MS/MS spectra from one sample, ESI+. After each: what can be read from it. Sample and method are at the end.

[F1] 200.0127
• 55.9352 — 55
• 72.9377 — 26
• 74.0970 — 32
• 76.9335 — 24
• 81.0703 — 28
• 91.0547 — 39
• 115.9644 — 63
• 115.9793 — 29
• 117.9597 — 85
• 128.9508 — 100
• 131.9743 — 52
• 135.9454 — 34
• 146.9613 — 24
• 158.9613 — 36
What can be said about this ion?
Reads as inorganic or metal-containing ion. (p = 0.80). tR 5.8 min.

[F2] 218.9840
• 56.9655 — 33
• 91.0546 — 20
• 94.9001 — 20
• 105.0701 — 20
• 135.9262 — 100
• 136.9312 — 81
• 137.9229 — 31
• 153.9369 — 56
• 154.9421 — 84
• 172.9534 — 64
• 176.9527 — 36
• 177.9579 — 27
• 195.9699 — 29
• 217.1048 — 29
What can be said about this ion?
Reads as inorganic or metal-containing ion. (p = 0.80). tR 5.9 min.

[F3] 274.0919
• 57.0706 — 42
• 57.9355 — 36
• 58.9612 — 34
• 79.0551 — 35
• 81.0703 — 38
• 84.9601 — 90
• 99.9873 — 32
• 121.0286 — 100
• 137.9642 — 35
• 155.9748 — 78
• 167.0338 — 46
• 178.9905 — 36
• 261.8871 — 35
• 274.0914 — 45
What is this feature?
The ion is C11H16NO7+. This scan alone may not settle the call. (p = 0.97). tR 5.8 min.
Candidates, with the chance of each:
- 5-N-Acetyl-2-deoxy-2,3-didehydro-neuraminic acid, CC(=O)NC1C(O)C=C(C(=O)O)OC1C(O)C(O)CO as [M+H-H2O]+: 0.30
- CC1=NC2C(C=C(C(=O)O)OC2C(O)C(O)CO)O1 as [M+H]+: 0.06
- CC(=O)NC1C(O)C=C(C(=O)O)OC1C(O)C=CO as [M+H]+ (in silico): 0.03
- other: 0.61
Annotated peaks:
- m/z 274.0914 C11H16NO7+ precursor
- m/z 167.0338 C8H7O4+ (C3H9NO3 lost)
- m/z 121.0286 C7H5O2+ (C4H11NO5 lost)
- m/z 81.0703 C6H9+ (C5H7NO7 lost)
- m/z 79.0551 C6H7+ (C5H9NO7 lost)
- m/z 57.0706 C4H9+

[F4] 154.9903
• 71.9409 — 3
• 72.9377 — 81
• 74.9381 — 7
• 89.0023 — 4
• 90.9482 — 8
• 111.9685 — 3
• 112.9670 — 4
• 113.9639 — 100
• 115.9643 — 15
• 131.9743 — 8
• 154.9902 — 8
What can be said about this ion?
Reads as inorganic or metal-containing ion. (p = 0.80). tR 5.9 min.

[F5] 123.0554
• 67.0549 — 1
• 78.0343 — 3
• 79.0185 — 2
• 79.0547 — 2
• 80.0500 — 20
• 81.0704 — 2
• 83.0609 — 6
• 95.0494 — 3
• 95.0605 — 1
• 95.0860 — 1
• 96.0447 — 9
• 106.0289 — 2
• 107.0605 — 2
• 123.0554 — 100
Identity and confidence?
[M+H]+ of C6H6N2O; a weak lead is Nicotinamide, NC(=O)c1cccnc1 or something close to it. (p = 0.65). tR 5.8 min.
Candidates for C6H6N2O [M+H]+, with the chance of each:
- Nicotinamide, NC(=O)c1cccnc1: 0.40
- other: 0.60
Annotated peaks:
- m/z 123.0554 C6H7N2O+ precursor
- m/z 106.0289 C6H4NO+ (NH3 lost)
- m/z 96.0447 C5H6NO+ (HCN lost)
- m/z 95.0605 C5H7N2+ (CO lost)
- m/z 80.0500 C5H6N+ (HNCO lost)
- m/z 79.0185 C5H3O+ (CH4N2 lost)
- m/z 78.0343 C5H4N+ (CH3NO lost)
- m/z 67.0549 C5H7+ (CN2O lost)

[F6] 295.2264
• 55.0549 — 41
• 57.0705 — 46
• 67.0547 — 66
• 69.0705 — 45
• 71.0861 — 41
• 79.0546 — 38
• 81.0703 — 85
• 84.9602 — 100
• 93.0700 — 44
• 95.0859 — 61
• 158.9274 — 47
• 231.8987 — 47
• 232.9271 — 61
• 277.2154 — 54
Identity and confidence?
Small ions: 95.0859 C7H11+, 93.0700 C7H9+, 81.0703 C6H9+, 79.0546 C6H7+, 71.0861 C5H11+, 69.0705 C5H9+, 67.0547 C5H7+, 57.0705 C4H9+, 55.0549 C4H7+. tR 5.9 min.

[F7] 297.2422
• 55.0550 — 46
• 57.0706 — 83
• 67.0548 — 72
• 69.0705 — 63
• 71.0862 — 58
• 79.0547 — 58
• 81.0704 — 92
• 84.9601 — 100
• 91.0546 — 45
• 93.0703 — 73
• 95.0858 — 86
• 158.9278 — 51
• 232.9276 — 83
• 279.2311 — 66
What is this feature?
Small ions: 95.0858 C7H11+, 93.0703 C7H9+, 91.0546 C7H7+, 81.0704 C6H9+, 79.0547 C6H7+, 71.0862 C5H11+, 69.0705 C5H9+, 67.0548 C5H7+, 57.0706 C4H9+, 55.0550 C4H7+. Possible markers: 91.0546 (benzyl or tropylium). tR 5.9 min.

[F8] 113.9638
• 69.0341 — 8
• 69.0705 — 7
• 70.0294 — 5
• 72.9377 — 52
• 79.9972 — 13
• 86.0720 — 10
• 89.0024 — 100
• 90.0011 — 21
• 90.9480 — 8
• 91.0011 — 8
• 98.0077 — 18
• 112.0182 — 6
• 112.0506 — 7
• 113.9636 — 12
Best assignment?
Unassigned. tR 5.9 min.

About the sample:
Source: Mus musculus
MS platform: Q Exactive
Preparation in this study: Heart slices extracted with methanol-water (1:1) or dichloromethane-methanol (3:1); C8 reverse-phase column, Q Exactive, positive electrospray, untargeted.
Method: C8 column, positive mode, Q Exactive
Latitude and longitude as deposited: 35.19 N, 97.44 W
Material: heart slices
Extract: methanol-water (1:1)
Title: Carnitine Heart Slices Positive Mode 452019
